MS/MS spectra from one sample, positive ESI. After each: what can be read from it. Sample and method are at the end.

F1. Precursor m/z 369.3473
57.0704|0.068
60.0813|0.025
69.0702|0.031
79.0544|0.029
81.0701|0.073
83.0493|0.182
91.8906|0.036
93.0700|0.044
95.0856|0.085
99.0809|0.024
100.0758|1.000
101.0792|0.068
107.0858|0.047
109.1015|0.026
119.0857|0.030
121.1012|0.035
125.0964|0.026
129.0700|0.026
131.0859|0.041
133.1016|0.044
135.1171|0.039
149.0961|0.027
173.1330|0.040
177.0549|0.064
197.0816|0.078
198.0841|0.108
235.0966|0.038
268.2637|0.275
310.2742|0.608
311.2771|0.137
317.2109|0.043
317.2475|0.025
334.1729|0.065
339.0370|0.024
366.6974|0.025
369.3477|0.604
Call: Losses from the precursor: C3H9N to 310.2742. Best ion formula, uncertain: C22H45N2O2+. Observed at 4.7 min.
Structure candidates for C22H45N2O2 [M]+, most likely first: CCCCCCCCCCCCCC(=O)N(CCC[N+](C)(C)C)C(C)=O (in silico), p=0.13; not listed, p=0.87

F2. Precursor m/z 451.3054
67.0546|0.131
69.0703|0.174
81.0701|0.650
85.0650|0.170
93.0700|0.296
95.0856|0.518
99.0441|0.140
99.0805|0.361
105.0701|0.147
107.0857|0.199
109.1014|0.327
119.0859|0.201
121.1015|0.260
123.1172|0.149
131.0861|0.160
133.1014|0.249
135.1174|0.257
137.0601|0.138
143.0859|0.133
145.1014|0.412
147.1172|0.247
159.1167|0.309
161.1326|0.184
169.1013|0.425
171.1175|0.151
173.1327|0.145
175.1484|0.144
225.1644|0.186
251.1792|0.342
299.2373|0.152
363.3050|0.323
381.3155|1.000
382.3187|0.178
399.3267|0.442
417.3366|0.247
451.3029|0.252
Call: Best ion formula, uncertain: C26H43O6+. A better scan would help confirm this. Observed at 4.8 min.

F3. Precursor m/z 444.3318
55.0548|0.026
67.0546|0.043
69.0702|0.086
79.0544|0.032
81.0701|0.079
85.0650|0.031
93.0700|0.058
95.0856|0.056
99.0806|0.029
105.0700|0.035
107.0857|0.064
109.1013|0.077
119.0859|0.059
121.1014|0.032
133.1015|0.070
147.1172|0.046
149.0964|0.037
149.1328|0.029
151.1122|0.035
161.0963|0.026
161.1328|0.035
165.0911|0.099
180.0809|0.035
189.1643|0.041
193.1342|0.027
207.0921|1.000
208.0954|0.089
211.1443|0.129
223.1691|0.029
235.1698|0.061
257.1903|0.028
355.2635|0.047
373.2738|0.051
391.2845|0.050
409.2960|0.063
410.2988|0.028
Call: Best ion formula, uncertain: C24H46NO6+. A better scan would help confirm this. Much of the strong signal is not assigned to this ion. Observed at 4.8 min.

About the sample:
Organism: Homo sapiens
Acquired on: Q Exactive
Preparation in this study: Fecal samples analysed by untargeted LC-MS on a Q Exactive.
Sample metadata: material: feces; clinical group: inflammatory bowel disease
Data set: IBD Stool Samples Metabolomics
